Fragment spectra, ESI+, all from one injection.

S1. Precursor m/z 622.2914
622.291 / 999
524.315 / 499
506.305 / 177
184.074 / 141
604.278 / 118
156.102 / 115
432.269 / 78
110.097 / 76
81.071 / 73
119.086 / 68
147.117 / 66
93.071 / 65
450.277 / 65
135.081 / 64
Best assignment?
Ranked ion formulas (unconfirmed): C35H45NO7P+ (score 0.15, explains 94%). Mass differences fit H3PO4 to 524.315. Low-mass fragments fit 156.102 C8H14NO2+, 147.117 C11H15+, 135.081 C9H11O+, 119.086 C9H11+, 110.097 C7H12N+, 93.071 C7H9+, 81.071 C6H9+. Retention 611 s.

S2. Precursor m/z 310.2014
265.180 / 999 (C16H25O3+)
209.117 / 624 (C12H17O3+)
97.065 / 495 (C6H9O+)
191.107 / 154 (C12H15O2+)
179.070 / 119 (C10H11O3+)
207.101 / 115
149.096 / 105 (C10H13O+)
261.148 / 102
219.102 / 86
115.039 / 83 (C5H7O3+)
109.102 / 78 (C8H13+)
98.985 / 63
233.154 / 62 (C15H21O2+)
177.091 / 61 (C11H13O2+)
Annotation?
C17H28NO4+; most likely C17H24O4 as [M+NH4]+. No structure assigned. (p = 0.84). Retention 613 s.

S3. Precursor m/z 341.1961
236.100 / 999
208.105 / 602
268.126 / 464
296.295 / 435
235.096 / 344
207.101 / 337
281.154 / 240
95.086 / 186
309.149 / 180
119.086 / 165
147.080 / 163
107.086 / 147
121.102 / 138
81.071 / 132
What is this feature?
Composition C18H29O6+; not identified further. Another ion of the same compound would help confirm this. Retention 614 s.

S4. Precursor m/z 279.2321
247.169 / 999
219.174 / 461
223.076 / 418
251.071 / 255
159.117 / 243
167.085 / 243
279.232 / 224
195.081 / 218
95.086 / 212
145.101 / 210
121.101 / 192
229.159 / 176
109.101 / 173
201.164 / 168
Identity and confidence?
Composition C18H31O2+; not identified further. A better scan would help confirm this. Retention 615 s.

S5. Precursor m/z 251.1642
149.023 / 999
251.165 / 704 (C15H23O3+ precursor)
191.143 / 376 (C13H19O+)
219.138 / 277 (C14H19O2+)
95.086 / 272 (C7H11+)
135.117 / 249 (C10H15+)
173.132 / 233 (C13H17+)
107.086 / 231 (C8H11+)
121.102 / 230 (C9H13+)
159.117 / 223 (C12H15+)
81.071 / 220 (C6H9+)
191.106 / 217
109.101 / 216 (C8H13+)
93.071 / 214 (C7H9+)
Best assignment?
C15H23O3+; most likely C15H22O3 as [M+H]+. No structure assigned. (p = 0.83). Retention 616 s.

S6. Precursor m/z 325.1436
209.117 / 999 (C12H17O3+)
237.112 / 852
223.075 / 223 (C15H11O2+)
269.139 / 195
289.217 / 188
265.159 / 180
95.086 / 171 (C7H11+)
121.101 / 167 (C9H13+)
233.060 / 166
81.071 / 138 (C6H9+)
133.101 / 132 (C10H13+)
307.170 / 129
265.121 / 126
109.102 / 125 (C8H13+)
Best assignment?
C20H21O4+; most likely C20H20O4 as [M+H]+. No structure assigned. (p = 0.80). Retention 618 s.

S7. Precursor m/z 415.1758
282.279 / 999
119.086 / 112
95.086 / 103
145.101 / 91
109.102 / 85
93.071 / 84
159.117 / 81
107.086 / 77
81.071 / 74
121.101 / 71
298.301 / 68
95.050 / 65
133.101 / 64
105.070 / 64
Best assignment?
Ion formula probably C23H27O7+. A better scan would help confirm this. Much of the strong signal is not assigned to this ion. Retention 619 s.

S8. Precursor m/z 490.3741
490.373 / 999 (C26H52NO7+ precursor)
104.107 / 972 (C5H14NO+)
132.102 / 199 (C6H14NO2+)
Annotation?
Likely LDGCC 16:0, CCCCCCCCCCCCCCCC(=O)OCC(O)COC(OCC[N+](C)(C)C)C(=O)[O-] or a close isomer (C26H51NO7, [M+H]+). (p = 0.83). Retention 619 s.
Chance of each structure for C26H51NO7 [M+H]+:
  LDGCC 16:0, CCCCCCCCCCCCCCCC(=O)OCC(O)COC(OCC[N+](C)(C)C)C(=O)[O-] 83%
  none of these 17%

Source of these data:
Source given for the study: environmental samples
MS platform: Q Exactive
Preparation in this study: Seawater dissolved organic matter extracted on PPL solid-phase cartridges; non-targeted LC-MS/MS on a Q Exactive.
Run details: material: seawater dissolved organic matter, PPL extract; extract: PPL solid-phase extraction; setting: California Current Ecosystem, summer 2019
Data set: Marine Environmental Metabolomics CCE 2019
